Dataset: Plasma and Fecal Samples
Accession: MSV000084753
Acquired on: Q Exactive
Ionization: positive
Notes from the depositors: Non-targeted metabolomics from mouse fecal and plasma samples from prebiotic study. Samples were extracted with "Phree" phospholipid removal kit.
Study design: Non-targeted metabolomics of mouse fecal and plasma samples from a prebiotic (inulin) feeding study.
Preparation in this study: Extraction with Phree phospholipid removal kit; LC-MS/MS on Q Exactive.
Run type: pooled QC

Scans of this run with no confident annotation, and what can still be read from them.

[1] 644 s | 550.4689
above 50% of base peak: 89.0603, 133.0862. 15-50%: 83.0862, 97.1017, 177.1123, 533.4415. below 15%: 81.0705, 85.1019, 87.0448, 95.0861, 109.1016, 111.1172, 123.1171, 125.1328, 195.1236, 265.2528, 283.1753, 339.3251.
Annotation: [M+NH4]+ of C30H60O7; a weak lead is CCCCCCCCC=CCCCCCCCCOCCOCCOCCOCCOCCOCCO or something close to it.
Annotated peaks: 81.0705: C6H9+ | 83.0862: C6H11+ | 85.1019: C6H13+ | 95.0861: C7H11+ | 97.1017: C7H13+ | 109.1016: C8H13+ | 111.1172: C8H15+ | 123.1171: C9H15+ | 125.1328: C9H17+ | 283.1753: C12H27O7+ | 533.4415: C30H61O7+
Chance of each structure for C30H60O7 [M+NH4]+: 57% CCCCCCCCC=CCCCCCCCCOCCOCCOCCOCCOCCOCCO | 43% none of these

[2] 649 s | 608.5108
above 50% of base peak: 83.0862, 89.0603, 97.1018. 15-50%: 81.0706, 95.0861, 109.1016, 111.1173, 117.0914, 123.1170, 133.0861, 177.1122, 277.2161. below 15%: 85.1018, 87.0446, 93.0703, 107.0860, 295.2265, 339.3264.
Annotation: Ion formula probably C33H70NO8+. Another ion of the same compound would help confirm this.
Annotated peaks: 81.0706: C6H9+ | 83.0862: C6H11+ | 85.1018: C6H13+ | 87.0446: C4H7O2+ | 93.0703: C7H9+ | 95.0861: C7H11+ | 97.1018: C7H13+ | 107.0860: C8H11+ | 109.1016: C8H13+ | 111.1173: C8H15+ | 117.0914: C6H13O2+ | 123.1170: C9H15+ | 277.2161: C18H29O2+ | 295.2265: C18H31O3+

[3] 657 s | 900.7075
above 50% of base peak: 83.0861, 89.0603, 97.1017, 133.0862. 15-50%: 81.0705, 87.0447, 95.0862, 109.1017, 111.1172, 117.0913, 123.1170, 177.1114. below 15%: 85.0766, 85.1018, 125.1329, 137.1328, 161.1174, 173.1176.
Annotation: Fragments with one fitting formula: 173.1176 C9H17O3+, 161.1174 C8H17O3+, 137.1328 C10H17+, 133.0862 C6H13O3+, 125.1329 C9H17+, 123.1170 C9H15+, 117.0913 C6H13O2+, 111.1172 C8H15+, 109.1017 C8H13+, 97.1017 C7H13+, 95.0862 C7H11+, 89.0603 C4H9O2+, 87.0447 C4H7O2+, 85.1018 C6H13+, 85.0766 C4H9N2+, 83.0861 C6H11+, 81.0705 C6H9+. Possible markers: 133.0862 (polyethylene glycol unit), 89.0603 (polyethylene glycol unit).

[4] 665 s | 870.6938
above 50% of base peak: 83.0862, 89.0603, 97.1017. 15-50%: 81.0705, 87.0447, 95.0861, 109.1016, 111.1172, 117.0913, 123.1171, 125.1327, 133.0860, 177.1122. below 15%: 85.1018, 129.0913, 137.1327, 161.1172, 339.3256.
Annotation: Fragments with one fitting formula: 137.1327 C10H17+, 133.0860 C6H13O3+, 129.0913 C7H13O2+, 125.1327 C9H17+, 123.1171 C9H15+, 117.0913 C6H13O2+, 111.1172 C8H15+, 109.1016 C8H13+, 97.1017 C7H13+, 95.0861 C7H11+, 89.0603 C4H9O2+, 87.0447 C4H7O2+, 85.1018 C6H13+, 83.0862 C6H11+, 81.0705 C6H9+. Possible markers: 133.0860 (polyethylene glycol unit), 89.0603 (polyethylene glycol unit). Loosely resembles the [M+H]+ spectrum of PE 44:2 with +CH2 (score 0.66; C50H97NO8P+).

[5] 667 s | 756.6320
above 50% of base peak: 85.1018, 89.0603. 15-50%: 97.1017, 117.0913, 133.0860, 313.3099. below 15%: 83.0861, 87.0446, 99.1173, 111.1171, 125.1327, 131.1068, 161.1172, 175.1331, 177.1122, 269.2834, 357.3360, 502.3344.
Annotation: Fragments with one fitting formula: 161.1172 C8H17O3+, 133.0860 C6H13O3+, 131.1068 C7H15O2+, 117.0913 C6H13O2+, 111.1171 C8H15+, 99.1173 C7H15+, 97.1017 C7H13+, 89.0603 C4H9O2+, 87.0446 C4H7O2+, 85.1018 C6H13+, 83.0861 C6H11+. Possible markers: 133.0860 (polyethylene glycol unit), 89.0603 (polyethylene glycol unit).

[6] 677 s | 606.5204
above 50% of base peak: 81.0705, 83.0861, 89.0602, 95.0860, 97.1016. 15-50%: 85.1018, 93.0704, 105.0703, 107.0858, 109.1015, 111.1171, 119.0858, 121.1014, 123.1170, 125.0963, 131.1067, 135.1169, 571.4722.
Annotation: Fragments with one fitting formula: 135.1169 C10H15+, 131.1067 C7H15O2+, 125.0963 C8H13O+, 123.1170 C9H15+, 121.1014 C9H13+, 119.0858 C9H11+, 111.1171 C8H15+, 109.1015 C8H13+, 107.0858 C8H11+, 105.0703 C8H9+, 97.1016 C7H13+, 95.0860 C7H11+, 93.0704 C7H9+, 89.0602 C4H9O2+, 85.1018 C6H13+, 83.0861 C6H11+, 81.0705 C6H9+. Possible markers: 89.0602 (polyethylene glycol unit). Candidate ion formulas, none certain: C36H68N3O4+ (score 0.18, explains 100%).

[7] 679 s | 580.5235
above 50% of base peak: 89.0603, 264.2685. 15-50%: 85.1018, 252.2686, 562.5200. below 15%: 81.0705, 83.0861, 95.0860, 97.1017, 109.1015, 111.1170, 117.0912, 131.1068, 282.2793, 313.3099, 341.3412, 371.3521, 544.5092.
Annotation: Fragments with one fitting formula: 131.1068 C7H15O2+, 117.0912 C6H13O2+, 111.1170 C8H15+, 109.1015 C8H13+, 97.1017 C7H13+, 95.0860 C7H11+, 89.0603 C4H9O2+, 85.1018 C6H13+, 83.0861 C6H11+, 81.0705 C6H9+. Possible markers: 89.0603 (polyethylene glycol unit).

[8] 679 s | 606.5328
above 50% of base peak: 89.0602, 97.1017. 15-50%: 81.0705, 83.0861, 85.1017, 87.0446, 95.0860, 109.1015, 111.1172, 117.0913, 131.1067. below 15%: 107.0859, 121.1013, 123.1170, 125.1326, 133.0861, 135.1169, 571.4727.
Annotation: Fragments with one fitting formula: 135.1169 C10H15+, 133.0861 C6H13O3+, 131.1067 C7H15O2+, 125.1326 C9H17+, 123.1170 C9H15+, 121.1013 C9H13+, 117.0913 C6H13O2+, 111.1172 C8H15+, 109.1015 C8H13+, 107.0859 C8H11+, 97.1017 C7H13+, 95.0860 C7H11+, 89.0602 C4H9O2+, 87.0446 C4H7O2+, 85.1017 C6H13+, 83.0861 C6H11+, 81.0705 C6H9+. Possible markers: 89.0602 (polyethylene glycol unit). Candidate ion formulas, none certain: C34H72NO7+ (score 0.09, explains 93%).

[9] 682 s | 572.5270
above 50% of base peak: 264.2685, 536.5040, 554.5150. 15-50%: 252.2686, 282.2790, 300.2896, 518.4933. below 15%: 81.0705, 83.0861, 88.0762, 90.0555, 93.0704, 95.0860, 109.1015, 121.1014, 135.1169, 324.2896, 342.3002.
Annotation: A weak lead: Cer 34:0;O4, C34H69NO5, [M+H]+.
Annotated peaks: 81.0705: C6H9+ | 83.0861: C6H11+ | 88.0762: C4H10NO+ | 90.0555: C3H8NO2+ | 93.0704: C7H9+ | 95.0860: C7H11+ | 109.1015: C8H13+ | 121.1014: C9H13+ | 135.1169: C10H15+ | 252.2686: C17H34N+ | 264.2685: C18H34N+ | 282.2790: C18H36NO+ | 300.2896: C18H38NO2+ | 342.3002: C20H40NO3+ | 518.4933: C34H64NO2+ | 536.5040: C34H66NO3+ | 554.5150: C34H68NO4+

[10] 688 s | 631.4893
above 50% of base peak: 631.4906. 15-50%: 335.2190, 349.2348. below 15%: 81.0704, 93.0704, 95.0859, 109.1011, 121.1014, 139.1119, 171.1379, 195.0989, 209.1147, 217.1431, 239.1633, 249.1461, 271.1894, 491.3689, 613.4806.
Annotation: Ion formula probably C37H68NaO6+. Another ion of the same compound would help confirm this.
Annotated peaks: 81.0704: C6H9+ | 95.0859: C7H11+ | 121.1014: C9H13+ | 139.1119: C9H15O+ | 171.1379: C10H19O2+ | 195.0989: C9H16NaO3+ | 209.1147: C10H18NaO3+ | 217.1431: C11H21O4+ | 249.1461: C13H22NaO3+ | 335.2190: C18H32NaO4+ | 349.2348: C19H34NaO4+ | 631.4906: C37H68NaO6+ (precursor)

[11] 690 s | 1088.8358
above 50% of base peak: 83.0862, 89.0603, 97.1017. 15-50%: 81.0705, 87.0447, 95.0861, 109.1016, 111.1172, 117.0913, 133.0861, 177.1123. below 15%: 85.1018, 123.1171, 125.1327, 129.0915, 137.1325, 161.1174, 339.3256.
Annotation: Fragments with one fitting formula: 161.1174 C8H17O3+, 137.1325 C10H17+, 133.0861 C6H13O3+, 129.0915 C7H13O2+, 125.1327 C9H17+, 123.1171 C9H15+, 117.0913 C6H13O2+, 111.1172 C8H15+, 109.1016 C8H13+, 97.1017 C7H13+, 95.0861 C7H11+, 89.0603 C4H9O2+, 87.0447 C4H7O2+, 85.1018 C6H13+, 83.0862 C6H11+, 81.0705 C6H9+. Possible markers: 133.0861 (polyethylene glycol unit), 89.0603 (polyethylene glycol unit).

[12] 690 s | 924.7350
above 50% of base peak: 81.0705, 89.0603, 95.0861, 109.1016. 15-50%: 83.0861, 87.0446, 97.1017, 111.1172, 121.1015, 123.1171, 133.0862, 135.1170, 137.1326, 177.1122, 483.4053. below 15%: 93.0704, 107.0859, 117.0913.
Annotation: Fragments with one fitting formula: 137.1326 C10H17+, 135.1170 C10H15+, 133.0862 C6H13O3+, 123.1171 C9H15+, 121.1015 C9H13+, 117.0913 C6H13O2+, 111.1172 C8H15+, 109.1016 C8H13+, 107.0859 C8H11+, 97.1017 C7H13+, 95.0861 C7H11+, 93.0704 C7H9+, 89.0603 C4H9O2+, 87.0446 C4H7O2+, 83.0861 C6H11+, 81.0705 C6H9+. Possible markers: 133.0862 (polyethylene glycol unit), 89.0603 (polyethylene glycol unit).

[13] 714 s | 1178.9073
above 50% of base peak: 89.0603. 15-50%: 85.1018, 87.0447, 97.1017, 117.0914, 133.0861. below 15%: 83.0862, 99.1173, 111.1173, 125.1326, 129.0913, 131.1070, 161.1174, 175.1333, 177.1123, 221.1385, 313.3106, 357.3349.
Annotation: Fragments with one fitting formula: 161.1174 C8H17O3+, 133.0861 C6H13O3+, 117.0914 C6H13O2+, 111.1173 C8H15+, 99.1173 C7H15+, 97.1017 C7H13+, 89.0603 C4H9O2+, 87.0447 C4H7O2+, 85.1018 C6H13+, 83.0862 C6H11+. Possible markers: 133.0861 (polyethylene glycol unit), 89.0603 (polyethylene glycol unit).

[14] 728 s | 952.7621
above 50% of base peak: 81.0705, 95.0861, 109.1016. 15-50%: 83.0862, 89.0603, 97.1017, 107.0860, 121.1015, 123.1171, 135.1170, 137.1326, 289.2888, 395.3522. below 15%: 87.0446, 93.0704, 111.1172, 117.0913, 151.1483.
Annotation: Fragments with one fitting formula: 151.1483 C11H19+, 137.1326 C10H17+, 135.1170 C10H15+, 123.1171 C9H15+, 121.1015 C9H13+, 117.0913 C6H13O2+, 111.1172 C8H15+, 109.1016 C8H13+, 107.0860 C8H11+, 97.1017 C7H13+, 95.0861 C7H11+, 93.0704 C7H9+, 89.0603 C4H9O2+, 87.0446 C4H7O2+, 83.0862 C6H11+, 81.0705 C6H9+. Possible markers: 89.0603 (polyethylene glycol unit).

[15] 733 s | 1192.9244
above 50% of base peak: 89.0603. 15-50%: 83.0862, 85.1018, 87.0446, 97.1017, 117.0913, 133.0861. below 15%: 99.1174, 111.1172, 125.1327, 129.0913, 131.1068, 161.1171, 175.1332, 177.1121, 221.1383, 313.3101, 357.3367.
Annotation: Fragments with one fitting formula: 133.0861 C6H13O3+, 131.1068 C7H15O2+, 117.0913 C6H13O2+, 111.1172 C8H15+, 99.1174 C7H15+, 97.1017 C7H13+, 89.0603 C4H9O2+, 87.0446 C4H7O2+, 85.1018 C6H13+, 83.0862 C6H11+. Possible markers: 133.0861 (polyethylene glycol unit), 89.0603 (polyethylene glycol unit).
